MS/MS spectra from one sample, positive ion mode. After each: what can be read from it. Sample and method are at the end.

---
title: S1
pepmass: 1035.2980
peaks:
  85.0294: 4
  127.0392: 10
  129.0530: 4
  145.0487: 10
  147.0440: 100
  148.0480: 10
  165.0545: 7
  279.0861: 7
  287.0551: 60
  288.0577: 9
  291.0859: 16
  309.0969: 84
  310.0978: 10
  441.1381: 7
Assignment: [M+H]+ of C47H54O26; a weak lead is CC1OC(OCC2OC(Oc3c(-c4ccc(O)cc4)oc4cc(O)cc(O)c4c3=O)C(OC(=O)C=Cc3ccc(O)cc3)C(OC3OCC(O)C(O)C3O)C2O)C(O)C(OC2OC(CO)C(O)C(O)C2O)C1O or something close to it. Class: Flavonoids. Estimated probability 0.53. Elutes at 4.5 min.
Ranked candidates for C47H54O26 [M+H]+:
  CC1OC(OCC2OC(Oc3c(-c4ccc(O)cc4)oc4cc(O)cc(O)c4c3=O)C(OC(=O)C=Cc3ccc(O)cc3)C(OC3OCC(O)C(O)C3O)C2O)C(O)C(OC2OC(CO)C(O)C(O)C2O)C1O, p=0.40
  CC1OC(OCC2OC(Oc3c(-c4ccc(O)cc4)oc4cc(O)cc(O)c4c3=O)C(OC(=O)C=Cc3ccc(O)cc3)C(OC3OC(CO)C(O)C(O)C3O)C2O)C(O)C(OC2OCC(O)C(O)C2O)C1O (in silico), p=0.04
  something else, p=0.56
Annotated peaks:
  127.0392 C6H7O3+
  145.0487 C6H9O4+
  147.0440 C9H7O2+
  165.0545 C9H9O3+
  279.0861 C14H15O6+
  287.0551 C15H11O6+
  291.0859 C15H15O6+
  309.0969 C15H17O7+
  441.1381 C20H25O11+

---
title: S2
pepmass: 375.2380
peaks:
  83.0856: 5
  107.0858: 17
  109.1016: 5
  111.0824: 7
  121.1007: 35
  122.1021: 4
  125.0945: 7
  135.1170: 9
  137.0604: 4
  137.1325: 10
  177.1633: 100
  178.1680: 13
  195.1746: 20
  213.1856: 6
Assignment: [M+H]+ of C19H34O7; a weak lead is Tsangane L 3-glucoside, CC1=C(CCC(C)O)C(C)(C)CC(OC2OC(CO)C(O)C(O)C2O)C1 or something close to it. Estimated probability 0.65. Elutes at 4.0 min.
Ranked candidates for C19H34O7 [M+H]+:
  Tsangane L 3-glucoside, CC1=C(CCC(C)O)C(C)(C)CC(OC2OC(CO)C(O)C(O)C2O)C1, p=0.34
  CC1=C(CCC(C)OC2OC(CO)C(O)C(O)C2O)C(C)(C)CC(O)C1, p=0.12
  something else, p=0.54
Annotated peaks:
  83.0856 C6H11+
  107.0858 C8H11+
  109.1016 C8H13+
  121.1007 C9H13+
  135.1170 C10H15+
  137.0604 C8H9O2+
  137.1325 C10H17+
  177.1633 C13H21+
  195.1746 C13H23O+
  213.1856 C13H25O2+

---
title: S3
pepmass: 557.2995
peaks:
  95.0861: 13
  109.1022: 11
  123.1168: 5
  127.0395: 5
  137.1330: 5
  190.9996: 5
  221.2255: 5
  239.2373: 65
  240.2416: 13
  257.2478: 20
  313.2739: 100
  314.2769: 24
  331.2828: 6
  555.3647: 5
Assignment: A weak lead: SQMG 16:0, C25H48O11S, [M+H]+. Estimated probability 0.66. Elutes at 6.9 min.
Annotated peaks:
  95.0861 C7H11+
  123.1168 C9H15+
  127.0395 C6H7O3+
  137.1330 C10H17+
  221.2255 C16H29+
  239.2373 C16H31O+
  257.2478 C16H33O2+
  313.2739 C19H37O3+
  331.2828 C19H39O4+

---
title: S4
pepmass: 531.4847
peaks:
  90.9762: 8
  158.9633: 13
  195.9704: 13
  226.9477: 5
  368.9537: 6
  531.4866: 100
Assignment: The ion is C32H64N2NaO2+. This ion alone may not settle the call. Elutes at 11.1 min.

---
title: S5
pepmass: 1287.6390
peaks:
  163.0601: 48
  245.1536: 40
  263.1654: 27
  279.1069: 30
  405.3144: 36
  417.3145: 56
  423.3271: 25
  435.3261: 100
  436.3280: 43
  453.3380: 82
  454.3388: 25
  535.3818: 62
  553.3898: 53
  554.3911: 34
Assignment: [M+H]+ of C63H98O27; a weak lead is Floratheasaponin E, CC=C(C)C(=O)OC1C(OC(=O)C(C)=CC)C2(CO)C(CC1(C)C)C1=CCC3C4(C)CCC(OC5OC(C(=O)O)C(O)C(OC6OCC(O)C(O)C6OC6OC(C)C(O)C(O)C6O)C5OC5OC(CO)C(O)C(O)C5O)C(C)(C)C4CCC3(C)C1(C)C(O)C2O or something close to it. Class: Prenol lipids. Estimated probability 0.52. Elutes at 6.2 min.
Ranked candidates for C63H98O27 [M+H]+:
  Floratheasaponin E, CC=C(C)C(=O)OC1C(OC(=O)C(C)=CC)C2(CO)C(CC1(C)C)C1=CCC3C4(C)CCC(OC5OC(C(=O)O)C(O)C(OC6OCC(O)C(O)C6OC6OC(C)C(O)C(O)C6O)C5OC5OC(CO)C(O)C(O)C5O)C(C)(C)C4CCC3(C)C1(C)C(O)C2O, p=0.16
  something else, p=0.84
Annotated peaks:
  163.0601 C6H11O5+
  245.1536 C16H21O2+
  279.1069 C11H19O8+
  405.3144 C29H41O+
  417.3145 C30H41O+
  423.3271 C29H43O2+
  435.3261 C30H43O2+

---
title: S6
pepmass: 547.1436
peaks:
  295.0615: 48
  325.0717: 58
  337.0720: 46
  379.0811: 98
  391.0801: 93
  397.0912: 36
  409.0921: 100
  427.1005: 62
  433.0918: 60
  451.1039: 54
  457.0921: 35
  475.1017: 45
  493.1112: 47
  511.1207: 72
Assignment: [M+H-H2O]+ of C26H28O14; probably Isoschaftoside, O=c1cc(-c2ccc(O)cc2)oc2c(C3OC(CO)C(O)C(O)C3O)c(O)c(C3OCC(O)C(O)C3O)c(O)c12 or a near isomer. Class: Flavonoids. Estimated probability 0.81. Elutes at 3.7 min.
Ranked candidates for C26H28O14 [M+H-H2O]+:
  Schaftoside, O=c1cc(-c2ccc(O)cc2)oc2c(C3OCC(O)C(O)C3O)c(O)c(C3OC(CO)C(O)C(O)C3O)c(O)c12, p=0.30
  Isoschaftoside, O=c1cc(-c2ccc(O)cc2)oc2c(C3OC(CO)C(O)C(O)C3O)c(O)c(C3OCC(O)C(O)C3O)c(O)c12, p=0.23
  Apigenin 6-C-glucoside 8-C-arabinoside, O=c1cc(-c2ccc(O)cc2)oc2c(C3OC(CO)C(O)C3O)c(O)c(C3OC(CO)C(O)C(O)C3O)c(O)c12, p=0.08
  O=c1cc(-c2ccc(O)cc2)oc2c(C3OC(CO)C(O)C(O)C3O)c(O)c(C3OC(CO)C(O)C3O)c(O)c12, p=0.03
  something else, p=0.36
Annotated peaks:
  325.0717 C18H13O6+
  379.0811 C21H15O7+
  397.0912 C21H17O8+
  409.0921 C22H17O8+
  427.1005 C22H19O9+
  433.0918 C24H17O8+
  451.1039 C24H19O9+ (C2H8O4 lost)
  457.0921 C26H17O8+ (H10O5 lost)
  475.1017 C26H19O9+ (H8O4 lost)
  493.1112 C26H21O10+ (3 H2O lost)
  511.1207 C26H23O11+ (2 H2O lost)

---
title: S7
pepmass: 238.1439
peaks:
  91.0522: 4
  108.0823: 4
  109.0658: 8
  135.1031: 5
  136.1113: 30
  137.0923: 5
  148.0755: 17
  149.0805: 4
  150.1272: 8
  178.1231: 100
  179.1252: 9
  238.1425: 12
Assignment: Ion C13H20NO3+, likely [M+H]+ of C13H19NO3; structure open. Estimated probability 0.89. Elutes at 5.5 min.
Annotated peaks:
  136.1113 C9H14N+
  148.0755 C9H10NO+ (C4H10O2 lost)
  150.1272 C10H16N+ (C3H4O3 lost)
  178.1231 C11H16NO+ (C2H4O2 lost)
  238.1425 precursor

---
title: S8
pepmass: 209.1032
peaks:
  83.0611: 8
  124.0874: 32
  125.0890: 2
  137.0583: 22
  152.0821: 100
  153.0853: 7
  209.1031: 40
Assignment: Tentatively 8-methylcaffeine, Cc1nc2c(c(=O)n(C)c(=O)n2C)n1C (C9H12N4O2, [M+H]+). Estimated probability 0.65. Elutes at 3.1 min.
Ranked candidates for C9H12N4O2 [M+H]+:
  8-methylcaffeine, Cc1nc2c(c(=O)n(C)c(=O)n2C)n1C, p=0.65
  something else, p=0.35
Annotated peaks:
  83.0611 C4H7N2+
  124.0874 C6H10N3+ (C3H3NO2 lost)
  137.0583 C6H7N3O+•
  152.0821 C7H10N3O+ (C2H3NO lost)
  209.1031 precursor

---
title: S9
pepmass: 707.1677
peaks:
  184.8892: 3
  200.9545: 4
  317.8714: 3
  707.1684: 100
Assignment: Reads as siloxane background ion. A better scan would help confirm this. Estimated probability 0.93. Elutes at 10.0 min.

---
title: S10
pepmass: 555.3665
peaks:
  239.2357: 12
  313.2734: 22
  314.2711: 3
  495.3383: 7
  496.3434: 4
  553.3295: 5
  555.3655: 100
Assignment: Best ion formula, uncertain: C32H52NaO6+. Estimated probability 0.61. Elutes at 6.8 min.
Annotated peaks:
  239.2357 C16H31O+
  313.2734 C19H37O3+
  555.3655 precursor

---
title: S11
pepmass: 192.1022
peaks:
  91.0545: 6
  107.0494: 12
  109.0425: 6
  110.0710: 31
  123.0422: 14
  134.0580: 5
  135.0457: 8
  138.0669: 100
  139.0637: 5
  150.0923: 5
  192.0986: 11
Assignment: The ion is C11H14NO2+. A better scan would help confirm this. Estimated probability 0.97. Elutes at 2.6 min.
Annotated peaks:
  91.0545 C7H7+
  107.0494 C7H7O+ (C4H7NO lost)
  138.0669 C8H10O2+•

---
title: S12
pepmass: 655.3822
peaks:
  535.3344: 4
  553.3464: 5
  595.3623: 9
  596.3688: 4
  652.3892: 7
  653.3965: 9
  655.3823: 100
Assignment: Best ion formula, uncertain: C36H56NaO9+. A better scan would help confirm this. Elutes at 7.1 min.

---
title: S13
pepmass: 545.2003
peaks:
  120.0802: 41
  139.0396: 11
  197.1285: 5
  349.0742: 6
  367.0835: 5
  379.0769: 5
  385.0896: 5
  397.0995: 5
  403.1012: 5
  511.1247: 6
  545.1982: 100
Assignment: Small ions: 120.0802 C8H10N+. Possible markers: 120.0802 (phenylalanine immonium). Tentative formulas, best first: C27H30N4NaO7+ (score 0.09, explains 91%). Elutes at 4.0 min.

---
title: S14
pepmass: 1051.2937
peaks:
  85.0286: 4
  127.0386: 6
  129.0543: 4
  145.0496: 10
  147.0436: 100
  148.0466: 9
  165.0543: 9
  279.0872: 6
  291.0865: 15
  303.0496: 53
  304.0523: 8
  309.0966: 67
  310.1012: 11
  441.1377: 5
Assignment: Ion C47H55O27+, likely [M+H]+ of C47H54O27; structure open. Estimated probability 0.97. Elutes at 4.4 min.
Ranked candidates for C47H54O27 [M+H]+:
  Camelliquercetiside A, CC1OC(OCC2OC(Oc3c(-c4ccc(O)c(O)c4)oc4cc(O)cc(O)c4c3=O)C(OC(=O)C=Cc3ccc(O)cc3)C(OC3OCC(O)C(O)C3O)C2O)C(O)C(OC2OC(CO)C(O)C(O)C2O)C1O, p=0.11
  something else, p=0.89
Annotated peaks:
  85.0286 C4H5O2+
  127.0386 C6H7O3+
  129.0543 C6H9O3+
  145.0496 C6H9O4+
  147.0436 C9H7O2+
  165.0543 C9H9O3+
  279.0872 C14H15O6+
  291.0865 C15H15O6+
  303.0496 C15H11O7+
  309.0966 C15H17O7+
  441.1377 C20H25O11+

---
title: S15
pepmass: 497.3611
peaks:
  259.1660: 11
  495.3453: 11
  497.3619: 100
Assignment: Ion C30H50NaO4+, likely [M+Na]+ of C30H50O4; structure open. This ion alone may not settle the call. Estimated probability 0.81. Elutes at 8.0 min.
Annotated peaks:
  259.1660 C15H24NaO2+
  497.3619 precursor

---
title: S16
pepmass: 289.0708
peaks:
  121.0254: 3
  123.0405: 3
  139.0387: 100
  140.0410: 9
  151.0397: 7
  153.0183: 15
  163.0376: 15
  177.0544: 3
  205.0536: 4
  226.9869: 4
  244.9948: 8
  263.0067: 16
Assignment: Ion C15H13O6+, likely [M+H]+ of C15H12O6; structure open. A better scan would help confirm this. Estimated probability 0.82. Elutes at 3.2 min.
Ranked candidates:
  4-(5,7-dihydroxy-2H-chromen-3-yl)benzene-1,2,3-triol, Oc1cc(O)c2c(c1)OCC(c1ccc(O)c(O)c1O)=C2 as [M+H]+, p=0.05
  Oc1ccc2c(c1)OC1c3c(O)cc(O)cc3OC2C1O as [M+H]+, p=0.04
  Epigallocatechin, Oc1cc(O)c2c(c1)OC(c1cc(O)c(O)c(O)c1)C(O)C2 as [M+H-H2O]+, p=0.03
  2-(3,4-dihydroxyphenyl)-4H-chromene-4,5,7-triol, Oc1cc(O)c2c(c1)OC(c1ccc(O)c(O)c1)=CC2O as [M+H]+, p=0.03
  something else, p=0.85
Annotated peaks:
  139.0387 C7H7O3+
  151.0397 C8H7O3+
  153.0183 C7H5O4+

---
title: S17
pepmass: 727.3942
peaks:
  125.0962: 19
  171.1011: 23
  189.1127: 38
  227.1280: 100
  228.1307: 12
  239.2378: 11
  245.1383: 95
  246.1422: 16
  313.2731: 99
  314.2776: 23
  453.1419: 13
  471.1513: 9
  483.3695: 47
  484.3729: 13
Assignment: A weak lead: SQDG 25:1;O2, C34H62O14S, [M+H]+. Estimated probability 0.53. Elutes at 7.4 min.
Annotated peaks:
  125.0962 C8H13O+
  171.1011 C9H15O3+
  189.1127 C9H17O4+
  227.1280 C12H19O4+
  245.1383 C12H21O5+
  313.2731 C19H37O3+
  453.1419 C18H29O11S+
  471.1513 C18H31O12S+
  483.3695 C28H51O6+

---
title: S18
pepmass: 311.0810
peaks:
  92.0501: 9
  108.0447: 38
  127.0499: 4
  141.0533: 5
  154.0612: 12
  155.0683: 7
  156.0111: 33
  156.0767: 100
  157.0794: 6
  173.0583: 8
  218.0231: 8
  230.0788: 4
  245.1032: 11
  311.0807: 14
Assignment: [M+H]+ of C12H14N4O4S, probably Sulfadimethoxine, COc1cc(NS(=O)(=O)c2ccc(N)cc2)nc(OC)n1. Estimated probability 0.79. Elutes at 4.4 min.
Ranked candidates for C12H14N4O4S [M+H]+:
  Sulfadimethoxine, COc1cc(NS(=O)(=O)c2ccc(N)cc2)nc(OC)n1, p=0.79
  sulphamoprine, COc1cc(OC)nc(NS(=O)(=O)c2ccc(N)cc2)n1, p=0.09
  Sulfadoxine, COc1ncnc(NS(=O)(=O)c2ccc(N)cc2)c1OC, p=0.05
  something else, p=0.07
Annotated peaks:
  92.0501 C6H6N+
  108.0447 C6H6NO+
  127.0499 C5H7N2O2+
  154.0612 C6H8N3O2+
  156.0111 C6H6NO2S+
  156.0767 C6H10N3O2+
  218.0231 C6H8N3O4S+ (C6H7N lost)
  245.1032 C12H13N4O2+ (H2O2S lost)
  311.0807 precursor

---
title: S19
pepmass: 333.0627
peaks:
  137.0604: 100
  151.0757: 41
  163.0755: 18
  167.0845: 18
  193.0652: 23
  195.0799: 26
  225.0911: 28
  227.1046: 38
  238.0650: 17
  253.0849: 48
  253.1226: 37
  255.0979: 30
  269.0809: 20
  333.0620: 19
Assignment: The ion is C12H14N4NaO4S+. This ion alone may not settle the call. Elutes at 4.4 min.

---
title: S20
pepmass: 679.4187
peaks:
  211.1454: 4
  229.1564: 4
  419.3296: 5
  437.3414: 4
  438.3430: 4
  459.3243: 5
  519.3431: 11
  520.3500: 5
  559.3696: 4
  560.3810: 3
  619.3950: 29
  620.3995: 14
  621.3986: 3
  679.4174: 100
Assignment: Best ion formula, uncertain: C39H60NaO8+. Estimated probability 0.73. Elutes at 8.6 min.
Annotated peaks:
  229.1564 C14H22NaO+
  437.3414 C30H45O2+
  519.3431 C32H48NaO4+
  520.3500 C32H49NaO4+•
  560.3810 C35H53NaO4+•
  619.3950 C37H56NaO6+ (C2H4O2 lost)
  679.4174 precursor

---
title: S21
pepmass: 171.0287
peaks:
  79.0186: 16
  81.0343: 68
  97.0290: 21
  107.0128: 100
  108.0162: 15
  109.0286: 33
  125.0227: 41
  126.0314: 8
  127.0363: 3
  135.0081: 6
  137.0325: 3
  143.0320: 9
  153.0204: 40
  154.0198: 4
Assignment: Tentatively Gallic acid, O=C(O)c1cc(O)c(O)c(O)c1 (C7H6O5, [M+H]+). Estimated probability 0.63. Elutes at 0.4 min.
Ranked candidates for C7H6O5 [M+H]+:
  Gallic acid, O=C(O)c1cc(O)c(O)c(O)c1, p=0.63
  7-oxabicyclo[4.2.0]octa-1(6),2,4-triene-4,5,8,8-tetrol, Oc1ccc2c(c1O)OC2(O)O, p=0.06
  something else, p=0.31
Annotated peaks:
  79.0186 C5H3O+ (C2H4O4 lost)
  81.0343 C5H5O+ (C2H2O4 lost)
  97.0290 C5H5O2+ (C2H2O3 lost)
  109.0286 C6H5O2+ (CH2O3 lost)
  125.0227 C6H5O3+ (CH2O2 lost)

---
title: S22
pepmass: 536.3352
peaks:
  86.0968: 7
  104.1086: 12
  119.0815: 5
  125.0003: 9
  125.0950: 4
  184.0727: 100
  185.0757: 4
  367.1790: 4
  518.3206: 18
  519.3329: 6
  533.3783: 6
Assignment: Ion C26H51NO8P+, likely [M+H]+ of C26H50NO8P; structure open. A better scan would help confirm this. Estimated probability 0.76. Elutes at 5.8 min.
Annotated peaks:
  86.0968 C5H12N+
  125.0003 C2H6O4P+
  184.0727 C5H15NO4P+

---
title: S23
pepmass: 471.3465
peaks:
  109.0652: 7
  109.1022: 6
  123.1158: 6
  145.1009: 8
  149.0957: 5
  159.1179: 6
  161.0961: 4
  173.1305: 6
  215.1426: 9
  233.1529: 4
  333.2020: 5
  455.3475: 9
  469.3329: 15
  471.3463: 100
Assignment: The ion is C30H47O4+. Elutes at 7.5 min.

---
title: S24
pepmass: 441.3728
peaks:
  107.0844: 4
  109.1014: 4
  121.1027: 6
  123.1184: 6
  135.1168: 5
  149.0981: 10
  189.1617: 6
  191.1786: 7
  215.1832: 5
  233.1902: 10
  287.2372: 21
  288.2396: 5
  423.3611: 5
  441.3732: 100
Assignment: Ion C30H49O2+, likely [M+H]+ of C30H48O2; structure open. A better scan would help confirm this. Estimated probability 0.77. Elutes at 9.4 min.
Ranked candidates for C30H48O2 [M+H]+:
  11-oxo-alpha-amyrin, CC1CCC2(C)CCC3(C)C(=CC(=O)C4C5(C)CCC(O)C(C)(C)C5CCC43C)C2C1C, p=0.15
  something else, p=0.85
Annotated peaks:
  107.0844 C8H11+
  109.1014 C8H13+
  135.1168 C10H15+
  191.1786 C14H23+
  233.1902 C16H25O+
  287.2372 C20H31O+
  423.3611 C30H47O+ (H2O lost)
  441.3732 precursor

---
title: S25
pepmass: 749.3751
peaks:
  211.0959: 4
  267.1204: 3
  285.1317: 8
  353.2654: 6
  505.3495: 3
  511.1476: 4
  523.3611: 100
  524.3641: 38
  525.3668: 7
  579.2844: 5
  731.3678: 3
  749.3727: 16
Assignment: A weak lead: SQDG 25:1;O2, C34H62O14S, [M+Na]+. This ion alone may not settle the call. Estimated probability 0.73. Elutes at 7.4 min.
Annotated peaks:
  211.0959 C11H15O4+
  353.2654 C19H38NaO4+
  579.2844 C27H47O11S+
  749.3727 precursor

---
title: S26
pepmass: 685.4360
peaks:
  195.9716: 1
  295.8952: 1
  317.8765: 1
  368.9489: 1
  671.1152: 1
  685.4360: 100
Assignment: The ion is C42H63NaO4P+. This ion alone may not settle the call. Elutes at 11.8 min.

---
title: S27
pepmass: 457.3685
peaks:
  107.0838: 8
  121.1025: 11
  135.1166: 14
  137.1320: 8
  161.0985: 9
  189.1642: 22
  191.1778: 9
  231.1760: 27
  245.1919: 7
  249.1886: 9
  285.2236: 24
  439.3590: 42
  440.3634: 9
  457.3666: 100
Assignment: Small ions: 137.1320 C10H17+, 135.1166 C10H15+. Elutes at 7.2 min.

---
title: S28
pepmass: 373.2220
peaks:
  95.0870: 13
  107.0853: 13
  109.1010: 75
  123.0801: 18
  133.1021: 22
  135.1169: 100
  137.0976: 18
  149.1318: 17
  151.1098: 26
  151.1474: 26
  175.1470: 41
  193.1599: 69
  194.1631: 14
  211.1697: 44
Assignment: Ion C19H33O7+, likely [M+H]+ of C19H32O7; structure open. Estimated probability 0.95. Elutes at 4.1 min.
Ranked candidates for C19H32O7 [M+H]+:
  CC1=CC(=O)CC(C)(C)C1CCC(C)OC1OC(CO)C(O)C(O)C1O, p=0.12
  something else, p=0.88
Annotated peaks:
  107.0853 C8H11+
  109.1010 C8H13+
  123.0801 C8H11O+
  135.1169 C10H15+
  149.1318 C11H17+
  151.1474 C11H19+
  175.1470 C13H19+
  211.1697 C13H23O2+

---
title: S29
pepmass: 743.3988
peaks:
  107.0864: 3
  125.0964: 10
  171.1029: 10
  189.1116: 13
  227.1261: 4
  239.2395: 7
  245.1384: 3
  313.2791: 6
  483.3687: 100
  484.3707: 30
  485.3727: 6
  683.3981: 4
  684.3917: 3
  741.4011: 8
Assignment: A weak lead: PI 25:1;O2, C34H63O15P, [M+H]+. Estimated probability 0.67. Elutes at 7.3 min.
Annotated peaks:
  125.0964 C8H13O+
  189.1116 C9H17O4+
  483.3687 C28H51O6+

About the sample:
Source: Camellia sinensis
Instrument: maXis
Preparation in this study: Tea brewed in hot water or dry leaves extracted in ethanol-water (FoodOmics protocol); C18 reversed-phase UHPLC, Bruker maXis Impact HD, ESI positive mode, MS and MS/MS.
Method: C18 RP-UHPLC, maXis Impact HD, ESI positive
Strain: Oolong tea
Brand: Prince of Peace
Material: dry tea leaves
Treatment: no brewing (dry leaves)
Extract: ethanol-water (19:1)
Dataset: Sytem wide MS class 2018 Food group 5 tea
